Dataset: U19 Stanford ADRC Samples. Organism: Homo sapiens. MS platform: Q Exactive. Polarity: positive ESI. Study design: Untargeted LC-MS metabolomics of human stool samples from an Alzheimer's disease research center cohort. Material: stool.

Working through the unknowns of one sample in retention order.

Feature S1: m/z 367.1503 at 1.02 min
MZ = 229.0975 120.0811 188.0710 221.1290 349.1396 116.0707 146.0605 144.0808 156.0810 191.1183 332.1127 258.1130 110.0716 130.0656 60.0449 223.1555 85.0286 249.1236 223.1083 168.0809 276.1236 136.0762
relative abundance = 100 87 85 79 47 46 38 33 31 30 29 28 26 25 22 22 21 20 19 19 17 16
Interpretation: Neutral losses: H2O to 349.1396, H2O + NH3 to 332.1127, C6H8O6 to 191.1183. [M+H]+ of C17H22N2O7; probably 1-beta-D-Glucopyranosyl-L-tryptophan, NC(Cc1cn(C2OC(CO)C(O)C(O)C2O)c2ccccc12)C(=O)O or a near isomer. A better scan would help confirm this. Confidence 0.79.
Candidates for C17H22N2O7 [M+H]+, with the chance of each: Tryptophan 2-C-mannoside, NC(Cc1c(C2OC(CO)C(O)C(O)C2O)[nH]c2ccccc12)C(=O)O: 0.30; 1-beta-D-Glucopyranosyl-L-tryptophan, NC(Cc1cn(C2OC(CO)C(O)C(O)C2O)c2ccccc12)C(=O)O: 0.20; O=C(O)C1Cc2c([nH]c3ccccc23)C(C(O)C(O)C(O)C(O)CO)N1: 0.03; other: 0.47

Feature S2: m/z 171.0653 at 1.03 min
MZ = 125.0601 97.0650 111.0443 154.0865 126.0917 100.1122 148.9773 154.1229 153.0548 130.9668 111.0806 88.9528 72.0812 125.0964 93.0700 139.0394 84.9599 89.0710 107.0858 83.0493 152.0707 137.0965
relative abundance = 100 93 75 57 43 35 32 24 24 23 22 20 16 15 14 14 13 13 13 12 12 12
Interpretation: Neutral losses: H2O to 153.0548, CH2O2 to 125.0601, C2H4O2 to 111.0443, C2H2O3 to 97.0650. Ion C8H11O4+, likely [M+H]+ of C8H10O4; structure open. Confidence 0.90.

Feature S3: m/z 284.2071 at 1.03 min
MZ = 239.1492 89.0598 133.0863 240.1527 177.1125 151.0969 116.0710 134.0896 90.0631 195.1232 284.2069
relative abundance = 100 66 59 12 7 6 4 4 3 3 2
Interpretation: Neutral losses: C2H7N to 239.1492. [M+NH4]+ of C12H26O6; best candidate, uncertain: 3,6,9,12,15-Pentaoxaheptadecan-1-ol, CCOCCOCCOCCOCCOCCO. Confidence 0.55.
Candidates for C12H26O6 [M+NH4]+, with the chance of each: 3,6,9,12,15-Pentaoxaheptadecan-1-ol, CCOCCOCCOCCOCCOCCO: 0.55; other: 0.45

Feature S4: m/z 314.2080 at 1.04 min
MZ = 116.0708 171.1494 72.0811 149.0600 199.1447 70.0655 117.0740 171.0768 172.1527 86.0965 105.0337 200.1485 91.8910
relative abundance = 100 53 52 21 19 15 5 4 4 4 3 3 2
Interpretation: Tentatively Val-Val-Pro, CC(C)C(N)C(=O)NC(C(=O)N1CCCC1C(=O)O)C(C)C or a related isomer (C15H27N3O4, [M+H]+). Confidence 0.60.
Candidates for C15H27N3O4 [M+H]+, with the chance of each: Val-Val-Pro, CC(C)C(N)C(=O)NC(C(=O)N1CCCC1C(=O)O)C(C)C: 0.60; other: 0.40

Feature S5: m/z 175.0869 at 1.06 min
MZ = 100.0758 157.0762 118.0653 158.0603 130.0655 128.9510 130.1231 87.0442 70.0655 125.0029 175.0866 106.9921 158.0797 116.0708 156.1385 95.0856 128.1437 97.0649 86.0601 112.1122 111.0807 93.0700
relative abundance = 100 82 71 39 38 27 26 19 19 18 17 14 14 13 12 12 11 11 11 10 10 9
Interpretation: Neutral losses: NH3 to 158.0603, H2O to 157.0762, CH3NO to 130.0655. Ion C10H11N2O+, likely [M+H]+ of C10H10N2O; structure open. Confidence 0.78.
Candidates for C10H10N2O [M+H]+, with the chance of each: 2-amino-1-(1H-indol-3-yl)ethanone, NCC(=O)c1c[nH]c2ccccc12: 0.33; other: 0.67

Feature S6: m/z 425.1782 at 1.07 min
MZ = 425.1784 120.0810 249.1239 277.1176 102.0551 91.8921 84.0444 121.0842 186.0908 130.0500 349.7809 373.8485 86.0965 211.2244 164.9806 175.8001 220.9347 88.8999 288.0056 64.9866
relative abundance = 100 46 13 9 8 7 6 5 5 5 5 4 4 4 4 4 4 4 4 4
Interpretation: Small ions: 120.0810 C8H10N+, 102.0551 C4H8NO2+, 84.0444 C4H6NO+. Often a marker: 120.0810 (phenylalanine immonium); isomers are possible. No confident formula. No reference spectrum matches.

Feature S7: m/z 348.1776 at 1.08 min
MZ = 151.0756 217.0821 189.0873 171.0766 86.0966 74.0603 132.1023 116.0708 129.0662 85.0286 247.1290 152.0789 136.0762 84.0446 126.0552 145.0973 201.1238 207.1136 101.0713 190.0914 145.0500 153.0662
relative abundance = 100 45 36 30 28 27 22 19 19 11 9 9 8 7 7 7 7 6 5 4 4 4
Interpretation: Best ion formula, uncertain: C14H26N3O7+. Confidence 0.63.

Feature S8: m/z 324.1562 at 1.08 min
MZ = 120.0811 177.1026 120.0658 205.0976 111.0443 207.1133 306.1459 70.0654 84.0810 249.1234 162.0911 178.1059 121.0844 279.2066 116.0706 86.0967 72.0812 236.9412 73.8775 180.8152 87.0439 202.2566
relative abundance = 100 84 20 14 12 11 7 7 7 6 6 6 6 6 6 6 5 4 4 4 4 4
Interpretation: Tentatively Gly-Phe-Thr, CC(O)C(NC(=O)C(Cc1ccccc1)NC(=O)CN)C(=O)O or a related isomer (C15H21N3O5, [M+H]+). Confidence 0.59.
Candidates for C15H21N3O5 [M+H]+, with the chance of each: Gly-Phe-Thr, CC(O)C(NC(=O)C(Cc1ccccc1)NC(=O)CN)C(=O)O: 0.59; Phe-Gly-Thr, CC(O)C(NC(=O)CNC(=O)C(N)Cc1ccccc1)C(=O)O: 0.05; other: 0.36

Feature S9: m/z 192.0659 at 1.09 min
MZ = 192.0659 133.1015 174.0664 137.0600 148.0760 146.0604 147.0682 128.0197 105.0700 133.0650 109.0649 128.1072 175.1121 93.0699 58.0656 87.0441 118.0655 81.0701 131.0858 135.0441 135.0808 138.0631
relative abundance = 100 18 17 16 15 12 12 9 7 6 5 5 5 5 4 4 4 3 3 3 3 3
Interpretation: Neutral losses: CO2 to 148.0760, CH2O2 to 146.0604, C2H2O3 to 118.0655. Best ion formula, uncertain: C10H10NO3+. May be an in-source fragment. Confidence 0.79.

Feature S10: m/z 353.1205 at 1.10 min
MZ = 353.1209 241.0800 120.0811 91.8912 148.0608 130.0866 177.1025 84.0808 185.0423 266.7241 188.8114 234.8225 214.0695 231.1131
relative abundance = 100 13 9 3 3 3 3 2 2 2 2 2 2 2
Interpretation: Small ions: 148.0608 C5H10NO4+, 130.0866 C6H12NO2+, 120.0811 C8H10N+. Often a marker: 120.0811 (phenylalanine immonium); isomers are possible. Tentative formulas, best first: C13H25N2O5S2+, score 0.10. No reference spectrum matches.

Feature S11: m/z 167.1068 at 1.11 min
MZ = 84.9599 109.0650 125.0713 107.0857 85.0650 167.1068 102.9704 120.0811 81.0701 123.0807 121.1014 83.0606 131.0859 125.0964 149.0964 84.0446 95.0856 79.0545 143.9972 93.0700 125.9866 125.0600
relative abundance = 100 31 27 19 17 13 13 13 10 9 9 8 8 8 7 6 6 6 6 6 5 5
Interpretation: Neutral losses: C2H4O2 to 107.0857. Small ions: 125.0713 C6H9N2O+, 109.0650 C7H9O+, 107.0857 C8H11+. No confident formula. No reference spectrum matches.

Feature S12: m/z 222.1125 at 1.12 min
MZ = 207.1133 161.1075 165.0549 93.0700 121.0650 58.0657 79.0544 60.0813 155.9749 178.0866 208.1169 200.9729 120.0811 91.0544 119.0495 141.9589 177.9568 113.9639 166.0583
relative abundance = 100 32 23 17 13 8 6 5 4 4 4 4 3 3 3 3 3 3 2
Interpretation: Neutral losses: C5H7NO3 to 93.0700. Best ion formula, uncertain: C12H16NO3+. Some main peaks are unassigned, so the spectrum may be mixed.

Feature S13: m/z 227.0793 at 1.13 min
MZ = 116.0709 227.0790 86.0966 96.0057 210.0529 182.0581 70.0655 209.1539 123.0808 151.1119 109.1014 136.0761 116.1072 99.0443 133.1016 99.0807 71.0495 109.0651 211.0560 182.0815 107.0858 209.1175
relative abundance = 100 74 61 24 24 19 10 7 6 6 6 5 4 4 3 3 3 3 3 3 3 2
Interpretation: Neutral losses: NH3 to 210.0529, CH3NO to 182.0581. Tentatively Tryptophan, NC(Cc1c[nH]c2ccccc12)C(=O)O or a related isomer (C11H12N2O2, [M+Na]+). Confidence 0.69.
Candidates for C11H12N2O2 [M+Na]+, with the chance of each: Tryptophan, NC(Cc1c[nH]c2ccccc12)C(=O)O: 0.49; other: 0.51

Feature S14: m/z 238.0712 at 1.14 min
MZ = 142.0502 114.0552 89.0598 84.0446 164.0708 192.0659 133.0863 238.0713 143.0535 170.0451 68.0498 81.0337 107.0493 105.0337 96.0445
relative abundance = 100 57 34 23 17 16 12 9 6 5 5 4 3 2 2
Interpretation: Neutral losses: CH2O2 to 192.0659, C2H2O3 to 164.0708. [M+H]+ of C11H11NO5; best candidate, uncertain: O=C(CN1C(=O)CCC1C(=O)O)c1ccco1. Confidence 0.69.
Candidates for C11H11NO5 [M+H]+, with the chance of each: O=C(CN1C(=O)CCC1C(=O)O)c1ccco1: 0.69; other: 0.31

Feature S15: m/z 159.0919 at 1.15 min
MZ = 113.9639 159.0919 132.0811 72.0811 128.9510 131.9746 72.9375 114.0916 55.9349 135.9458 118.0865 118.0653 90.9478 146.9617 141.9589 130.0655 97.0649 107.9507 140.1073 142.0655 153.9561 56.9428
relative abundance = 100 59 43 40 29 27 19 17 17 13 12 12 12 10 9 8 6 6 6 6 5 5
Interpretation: Neutral losses: HCN to 132.0811. Best ion formula, uncertain: C10H11N2+. Some main peaks are unassigned, so the spectrum may be mixed.

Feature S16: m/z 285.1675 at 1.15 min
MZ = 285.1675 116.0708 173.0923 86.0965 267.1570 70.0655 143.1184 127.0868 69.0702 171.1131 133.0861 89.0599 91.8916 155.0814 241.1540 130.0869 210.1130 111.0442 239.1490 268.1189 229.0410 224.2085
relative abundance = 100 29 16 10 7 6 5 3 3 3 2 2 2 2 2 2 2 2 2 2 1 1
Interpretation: Neutral losses: H2O to 267.1570. Small ions: 143.1184 C7H15N2O+, 86.0965 C5H12N+, 70.0655 C4H8N+. Often a marker: 86.0965 (leucine or isoleucine immonium), 70.0655 (proline immonium); isomers are possible. Tentative formulas, best first: C11H21N6O3+, score 0.82. Top candidate: [M+H]+ of C11H20N6O3. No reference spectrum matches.

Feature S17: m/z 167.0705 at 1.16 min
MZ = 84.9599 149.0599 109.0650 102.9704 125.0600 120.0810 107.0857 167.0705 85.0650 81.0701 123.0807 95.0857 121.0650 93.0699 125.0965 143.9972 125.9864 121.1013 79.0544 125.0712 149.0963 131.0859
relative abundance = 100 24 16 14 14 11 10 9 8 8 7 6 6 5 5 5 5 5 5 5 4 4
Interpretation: Neutral losses: H2O to 149.0599, C2H2O to 125.0600. Small ions: 125.0600 C7H9O2+, 109.0650 C7H9O+, 107.0857 C8H11+. No confident formula. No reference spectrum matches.

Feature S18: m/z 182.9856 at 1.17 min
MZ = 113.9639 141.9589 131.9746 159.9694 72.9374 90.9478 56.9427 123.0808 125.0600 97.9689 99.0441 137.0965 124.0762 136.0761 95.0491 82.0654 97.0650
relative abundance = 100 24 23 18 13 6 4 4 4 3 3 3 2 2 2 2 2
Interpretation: Reads as inorganic or metal-containing ion. Confidence 0.80.

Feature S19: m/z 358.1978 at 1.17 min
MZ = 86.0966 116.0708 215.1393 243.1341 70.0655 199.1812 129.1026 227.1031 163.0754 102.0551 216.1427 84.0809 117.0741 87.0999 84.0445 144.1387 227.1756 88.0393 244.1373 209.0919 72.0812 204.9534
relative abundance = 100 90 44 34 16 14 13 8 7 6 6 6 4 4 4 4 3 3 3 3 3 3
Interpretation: Tentatively Ile-Glu-Pro, CCC(C)C(N)C(=O)NC(CCC(=O)O)C(=O)N1CCCC1C(=O)O or a related isomer (C16H27N3O6, [M+H]+). Class: Carboxylic acids and derivatives. Confidence 0.52.
Candidates for C16H27N3O6 [M+H]+, with the chance of each: Ile-Glu-Pro, CCC(C)C(N)C(=O)NC(CCC(=O)O)C(=O)N1CCCC1C(=O)O: 0.26; Leu-Glu-Pro, CC(C)CC(N)C(=O)NC(CCC(=O)O)C(=O)N1CCCC1C(=O)O: 0.08; other: 0.66

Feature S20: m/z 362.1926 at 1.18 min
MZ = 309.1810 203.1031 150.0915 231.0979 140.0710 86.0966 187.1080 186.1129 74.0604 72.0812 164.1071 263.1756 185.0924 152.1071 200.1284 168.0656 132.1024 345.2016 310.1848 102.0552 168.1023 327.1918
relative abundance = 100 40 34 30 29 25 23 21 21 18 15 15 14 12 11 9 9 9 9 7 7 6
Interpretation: Ion C15H28N3O7+, likely [M+H]+ of C15H27N3O7; structure open. Confidence 0.95.
Candidates for C15H27N3O7 [M+H]+, with the chance of each: Thr-Glu-Leu, CC(C)CC(NC(=O)C(CCC(=O)O)NC(=O)C(N)C(C)O)C(=O)O: 0.06; Thr-Glu-Ile, CCC(C)C(NC(=O)C(CCC(=O)O)NC(=O)C(N)C(C)O)C(=O)O: 0.05; other: 0.89

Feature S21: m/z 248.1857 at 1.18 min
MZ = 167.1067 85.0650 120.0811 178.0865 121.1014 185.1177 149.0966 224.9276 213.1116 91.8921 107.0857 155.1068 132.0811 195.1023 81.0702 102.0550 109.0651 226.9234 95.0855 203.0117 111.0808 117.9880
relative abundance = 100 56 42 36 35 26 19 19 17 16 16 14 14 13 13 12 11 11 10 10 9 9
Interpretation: Best ion formula, uncertain: C12H26NO4+. Confidence 0.82.

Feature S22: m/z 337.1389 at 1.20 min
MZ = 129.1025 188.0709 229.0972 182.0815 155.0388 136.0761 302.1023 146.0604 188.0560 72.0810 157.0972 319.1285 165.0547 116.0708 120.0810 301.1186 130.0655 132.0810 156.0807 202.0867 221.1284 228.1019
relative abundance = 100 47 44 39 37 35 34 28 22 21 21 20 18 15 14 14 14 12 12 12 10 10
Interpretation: Neutral losses: H2O to 319.1285, H2O + NH3 to 302.1023, 2 H2O to 301.1186. Ion C16H21N2O6+, likely [M+H]+ of C16H20N2O6; structure open. A better scan would help confirm this. Confidence 0.76.
Candidates for C16H20N2O6 [M+H]+, with the chance of each: NC(Cc1cn(C2OCC(O)C(O)C2O)c2ccccc12)C(=O)O: 0.06; NC(Cc1c(C2OCC(O)C(O)C2O)[nH]c2ccccc12)C(=O)O: 0.06; NC(Cc1cn(C2OC(CO)C(O)C2O)c2ccccc12)C(=O)O (in silico): 0.04; O=C(O)C1Cc2c([nH]c3ccccc23)C(C(O)C(O)C(O)CO)N1: 0.04; other: 0.80
